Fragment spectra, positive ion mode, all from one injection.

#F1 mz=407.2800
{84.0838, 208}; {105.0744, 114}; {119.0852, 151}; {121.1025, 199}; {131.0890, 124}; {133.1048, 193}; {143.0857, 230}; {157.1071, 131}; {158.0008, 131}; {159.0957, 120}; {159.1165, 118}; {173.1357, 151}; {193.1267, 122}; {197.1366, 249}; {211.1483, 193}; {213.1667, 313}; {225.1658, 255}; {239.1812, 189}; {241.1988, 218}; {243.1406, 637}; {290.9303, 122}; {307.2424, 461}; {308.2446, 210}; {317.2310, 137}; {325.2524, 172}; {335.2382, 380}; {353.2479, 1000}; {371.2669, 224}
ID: C24H39O5+; most likely C24H38O5 as [M+H]+. No structure assigned. Retention 4.5 min.

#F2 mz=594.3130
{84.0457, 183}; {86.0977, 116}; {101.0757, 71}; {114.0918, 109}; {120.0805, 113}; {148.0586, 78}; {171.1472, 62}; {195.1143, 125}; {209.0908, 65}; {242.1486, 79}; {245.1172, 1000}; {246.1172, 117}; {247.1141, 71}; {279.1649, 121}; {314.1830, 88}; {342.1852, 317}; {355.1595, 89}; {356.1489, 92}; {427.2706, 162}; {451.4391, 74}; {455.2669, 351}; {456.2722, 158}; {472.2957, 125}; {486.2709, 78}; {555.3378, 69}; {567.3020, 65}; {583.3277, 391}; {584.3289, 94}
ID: Low-mass fragments fit 120.0805 C8H10N+, 114.0918 C6H12NO+. No confident formula. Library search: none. Retention 3.4 min.

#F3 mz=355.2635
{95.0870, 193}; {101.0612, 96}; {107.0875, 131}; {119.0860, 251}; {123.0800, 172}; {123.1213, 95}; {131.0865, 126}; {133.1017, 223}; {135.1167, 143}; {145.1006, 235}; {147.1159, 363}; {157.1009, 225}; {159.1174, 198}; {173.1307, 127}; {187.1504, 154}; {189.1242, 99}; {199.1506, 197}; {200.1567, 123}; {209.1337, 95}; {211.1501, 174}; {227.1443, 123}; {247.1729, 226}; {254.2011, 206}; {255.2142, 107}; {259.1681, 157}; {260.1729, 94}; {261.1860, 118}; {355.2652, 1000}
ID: Ion formula C24H35O2+; adduct and structure open. Retention 4.8 min.

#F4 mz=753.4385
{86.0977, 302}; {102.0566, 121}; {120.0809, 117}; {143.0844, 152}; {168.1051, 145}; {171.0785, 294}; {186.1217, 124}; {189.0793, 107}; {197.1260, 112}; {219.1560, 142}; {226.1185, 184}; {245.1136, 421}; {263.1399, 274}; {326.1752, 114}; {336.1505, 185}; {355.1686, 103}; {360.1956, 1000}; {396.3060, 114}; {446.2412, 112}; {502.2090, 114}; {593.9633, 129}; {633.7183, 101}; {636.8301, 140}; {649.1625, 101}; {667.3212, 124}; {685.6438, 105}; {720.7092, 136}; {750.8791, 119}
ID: Low-mass fragments fit 120.0809 C8H10N+. No confident formula. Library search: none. Retention 3.5 min.

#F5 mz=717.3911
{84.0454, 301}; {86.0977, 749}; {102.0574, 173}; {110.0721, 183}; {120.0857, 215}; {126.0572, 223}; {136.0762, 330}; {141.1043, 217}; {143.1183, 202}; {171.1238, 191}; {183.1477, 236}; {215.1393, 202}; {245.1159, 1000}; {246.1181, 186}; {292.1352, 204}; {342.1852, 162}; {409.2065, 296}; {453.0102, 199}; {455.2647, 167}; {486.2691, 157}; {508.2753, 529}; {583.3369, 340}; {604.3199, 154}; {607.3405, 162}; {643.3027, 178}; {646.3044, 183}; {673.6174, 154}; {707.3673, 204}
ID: Low-mass fragments fit 143.1183 C7H15N2O+, 136.0762 C8H10NO+. Commonly read as 136.0762 (tyrosine immonium), though other structures fit. No confident formula. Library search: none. Retention 3.6 min.

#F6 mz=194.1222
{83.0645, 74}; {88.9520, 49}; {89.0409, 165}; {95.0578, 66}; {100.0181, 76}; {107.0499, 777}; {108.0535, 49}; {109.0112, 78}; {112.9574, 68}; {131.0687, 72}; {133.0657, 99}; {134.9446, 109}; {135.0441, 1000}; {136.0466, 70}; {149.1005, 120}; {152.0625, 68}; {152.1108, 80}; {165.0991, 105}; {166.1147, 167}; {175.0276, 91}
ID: Precursor loses CH3NO to 149.1005. No confident formula. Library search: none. Retention 3.8 min.

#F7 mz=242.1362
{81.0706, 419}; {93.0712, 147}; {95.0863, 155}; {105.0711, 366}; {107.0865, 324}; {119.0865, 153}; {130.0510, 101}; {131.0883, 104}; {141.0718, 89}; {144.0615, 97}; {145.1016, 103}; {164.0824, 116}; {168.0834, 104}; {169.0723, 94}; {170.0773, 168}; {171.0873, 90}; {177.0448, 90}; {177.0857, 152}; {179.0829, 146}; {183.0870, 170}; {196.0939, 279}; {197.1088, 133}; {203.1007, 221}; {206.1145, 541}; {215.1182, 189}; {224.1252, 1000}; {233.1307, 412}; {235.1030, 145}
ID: Precursor loses H2O to 224.1252, 2 H2O to 206.1145, C2H6O to 196.0939. Low-mass fragments fit 171.0873 C6H11N4O2+. No confident formula. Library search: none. Retention 4.9 min.

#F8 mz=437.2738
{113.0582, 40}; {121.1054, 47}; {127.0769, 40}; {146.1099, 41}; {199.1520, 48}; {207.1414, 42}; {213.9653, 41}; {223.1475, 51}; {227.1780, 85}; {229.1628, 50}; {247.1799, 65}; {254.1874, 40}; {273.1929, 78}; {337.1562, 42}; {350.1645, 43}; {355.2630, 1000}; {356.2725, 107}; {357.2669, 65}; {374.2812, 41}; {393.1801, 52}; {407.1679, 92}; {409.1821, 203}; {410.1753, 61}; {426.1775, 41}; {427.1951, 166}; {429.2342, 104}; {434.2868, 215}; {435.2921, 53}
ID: Ion formula probably C25H41O4S+. A better scan would help confirm this. (p = 0.74). Retention 4.9 min.
Peak formulas, by exact mass: 199.1520 C12H23S+ | 207.1414 C10H23O2S+ | 223.1475 C17H19+ | 227.1780 C17H23+ | 229.1628 C13H25OS+ | 355.2630 C24H35O2+ (CH6O2S lost)

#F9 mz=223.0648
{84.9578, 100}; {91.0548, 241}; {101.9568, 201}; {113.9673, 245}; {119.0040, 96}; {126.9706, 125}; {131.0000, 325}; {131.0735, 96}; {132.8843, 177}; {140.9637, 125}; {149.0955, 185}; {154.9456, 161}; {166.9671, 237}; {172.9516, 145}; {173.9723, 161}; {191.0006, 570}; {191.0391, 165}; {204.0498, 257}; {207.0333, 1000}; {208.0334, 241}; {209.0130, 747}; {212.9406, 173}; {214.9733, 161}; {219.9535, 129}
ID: Ion formula probably C9H19S3+. A better scan would help confirm this. Some main peaks are unassigned, so the spectrum may be mixed. Retention 4.5 min.

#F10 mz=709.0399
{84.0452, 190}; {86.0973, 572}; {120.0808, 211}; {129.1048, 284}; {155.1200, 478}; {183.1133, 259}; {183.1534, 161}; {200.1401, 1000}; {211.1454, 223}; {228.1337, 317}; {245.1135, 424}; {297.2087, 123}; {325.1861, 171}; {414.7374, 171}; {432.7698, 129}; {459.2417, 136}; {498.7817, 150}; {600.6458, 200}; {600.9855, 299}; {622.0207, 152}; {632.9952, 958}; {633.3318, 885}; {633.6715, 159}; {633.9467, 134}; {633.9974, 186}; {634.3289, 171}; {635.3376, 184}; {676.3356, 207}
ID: Low-mass fragments fit 120.0808 C8H10N+, 86.0973 C5H12N+, 84.0452 C4H6NO+. Commonly read as 120.0808 (phenylalanine immonium), 86.0973 (leucine or isoleucine immonium), 84.0452 (glutamate or glutamine fragment), though other structures fit. No confident formula. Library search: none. Retention 3.5 min.

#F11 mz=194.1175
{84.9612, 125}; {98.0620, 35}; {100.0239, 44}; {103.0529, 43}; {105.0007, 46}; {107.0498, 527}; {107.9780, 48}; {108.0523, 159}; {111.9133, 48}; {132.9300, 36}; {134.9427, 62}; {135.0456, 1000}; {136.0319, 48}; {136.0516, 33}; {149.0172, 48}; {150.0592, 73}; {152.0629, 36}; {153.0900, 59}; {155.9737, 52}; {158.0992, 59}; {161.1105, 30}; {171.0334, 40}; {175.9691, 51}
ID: Ion formula C11H16NO2+; adduct and structure open. A better scan would help confirm this. Some main peaks are unassigned, so the spectrum may be mixed. Retention 4.7 min.

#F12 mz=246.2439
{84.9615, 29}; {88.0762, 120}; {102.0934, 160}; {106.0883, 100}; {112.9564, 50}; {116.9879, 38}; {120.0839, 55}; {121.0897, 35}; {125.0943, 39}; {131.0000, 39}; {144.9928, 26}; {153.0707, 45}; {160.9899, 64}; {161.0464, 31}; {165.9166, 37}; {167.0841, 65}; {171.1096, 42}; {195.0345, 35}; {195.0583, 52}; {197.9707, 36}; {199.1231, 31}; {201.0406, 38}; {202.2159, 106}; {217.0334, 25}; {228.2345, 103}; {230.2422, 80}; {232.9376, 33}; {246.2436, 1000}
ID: Ion formula C14H32NO2+; adduct and structure open. A better scan would help confirm this. Retention 3.6 min.

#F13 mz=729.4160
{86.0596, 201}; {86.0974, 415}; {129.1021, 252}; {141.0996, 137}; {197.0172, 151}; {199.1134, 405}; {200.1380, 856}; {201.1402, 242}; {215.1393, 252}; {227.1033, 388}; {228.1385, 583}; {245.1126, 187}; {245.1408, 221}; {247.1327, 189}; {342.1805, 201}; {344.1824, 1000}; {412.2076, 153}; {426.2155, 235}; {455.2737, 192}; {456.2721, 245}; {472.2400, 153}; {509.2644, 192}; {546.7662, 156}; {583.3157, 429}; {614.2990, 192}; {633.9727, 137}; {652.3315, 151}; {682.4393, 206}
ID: Low-mass fragments fit 86.0596 C4H8NO+. No confident formula. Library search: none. Retention 3.6 min.

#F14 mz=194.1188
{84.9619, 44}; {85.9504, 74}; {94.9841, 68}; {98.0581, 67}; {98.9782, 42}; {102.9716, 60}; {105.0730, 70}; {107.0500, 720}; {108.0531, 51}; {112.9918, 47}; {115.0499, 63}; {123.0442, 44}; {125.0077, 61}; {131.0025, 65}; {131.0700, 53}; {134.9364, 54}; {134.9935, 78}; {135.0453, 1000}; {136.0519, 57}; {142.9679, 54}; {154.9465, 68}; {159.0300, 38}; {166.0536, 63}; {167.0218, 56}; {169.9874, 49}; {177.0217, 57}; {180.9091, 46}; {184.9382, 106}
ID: Ion formula C11H16NO2+; adduct and structure open. A better scan would help confirm this. Retention 4.3 min.

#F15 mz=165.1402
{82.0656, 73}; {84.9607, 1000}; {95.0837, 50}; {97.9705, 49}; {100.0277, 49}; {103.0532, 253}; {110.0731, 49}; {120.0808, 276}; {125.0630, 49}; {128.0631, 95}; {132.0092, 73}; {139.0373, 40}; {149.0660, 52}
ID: Low-mass fragments fit 120.0808 C8H10N+, 82.0656 C5H8N+. Commonly read as 120.0808 (phenylalanine immonium), though other structures fit. No confident formula. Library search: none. Retention 4.4 min.

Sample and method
Species: Enterococcus faecium
Acquired on: maXis
This injection: extract: methanol; strain: Enterococcus faecium E417; medium: reinforced clostridial medium with bile salts; method: polar C18 reverse phase, positive ESI, maXis Q-ToF; time: 72 h anaerobic incubation; material: bacterial culture
Data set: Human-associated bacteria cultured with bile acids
